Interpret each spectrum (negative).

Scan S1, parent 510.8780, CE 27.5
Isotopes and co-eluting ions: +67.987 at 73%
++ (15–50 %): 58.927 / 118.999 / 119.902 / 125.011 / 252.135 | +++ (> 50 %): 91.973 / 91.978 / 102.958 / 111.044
Likely inorganic or metal-containing ion. A better scan would help confirm this. It comes off at 1.2 min.

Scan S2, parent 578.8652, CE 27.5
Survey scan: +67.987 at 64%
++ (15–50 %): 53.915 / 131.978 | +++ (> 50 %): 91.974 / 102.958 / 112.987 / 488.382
Likely inorganic or metal-containing ion. It comes off at 1.2 min.

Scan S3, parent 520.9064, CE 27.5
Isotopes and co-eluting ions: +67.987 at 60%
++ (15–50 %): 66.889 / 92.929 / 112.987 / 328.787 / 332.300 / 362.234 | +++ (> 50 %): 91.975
Likely inorganic or metal-containing ion. It comes off at 1.2 min.

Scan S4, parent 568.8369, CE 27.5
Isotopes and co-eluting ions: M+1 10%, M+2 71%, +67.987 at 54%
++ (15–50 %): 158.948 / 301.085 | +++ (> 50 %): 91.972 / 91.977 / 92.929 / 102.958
Likely inorganic or metal-containing ion. It comes off at 1.2 min.

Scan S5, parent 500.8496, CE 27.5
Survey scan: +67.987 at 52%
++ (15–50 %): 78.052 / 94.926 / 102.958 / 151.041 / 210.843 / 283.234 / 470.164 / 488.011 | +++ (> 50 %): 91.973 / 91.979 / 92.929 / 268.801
Likely inorganic or metal-containing ion. It comes off at 1.3 min.

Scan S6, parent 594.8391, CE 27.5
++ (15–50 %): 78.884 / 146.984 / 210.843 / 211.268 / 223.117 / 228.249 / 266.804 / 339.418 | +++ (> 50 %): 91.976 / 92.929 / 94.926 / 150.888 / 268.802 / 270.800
Likely inorganic or metal-containing ion. The spectrum may be mixed. It comes off at 1.3 min.

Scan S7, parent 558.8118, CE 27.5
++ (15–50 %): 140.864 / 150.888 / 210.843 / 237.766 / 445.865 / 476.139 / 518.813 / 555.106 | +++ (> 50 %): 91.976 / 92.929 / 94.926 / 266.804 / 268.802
Likely inorganic or metal-containing ion. The spectrum may be mixed. It comes off at 1.3 min.

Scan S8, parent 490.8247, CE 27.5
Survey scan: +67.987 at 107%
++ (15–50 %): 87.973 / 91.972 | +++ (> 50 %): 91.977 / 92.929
Likely inorganic or metal-containing ion. It comes off at 1.3 min.

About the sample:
Species: Mus musculus
Instrument: Thermo Q Exactive Orbitrap
Medium: linoleic acid-enriched diet
Material: blood plasma
Treatment: vehicle
Sample metadata: chromatography: Reversed phase; Thermo Acclaim C30 (150 x 2.1mm,3um); diet: LA; sample source: Plasma
Study: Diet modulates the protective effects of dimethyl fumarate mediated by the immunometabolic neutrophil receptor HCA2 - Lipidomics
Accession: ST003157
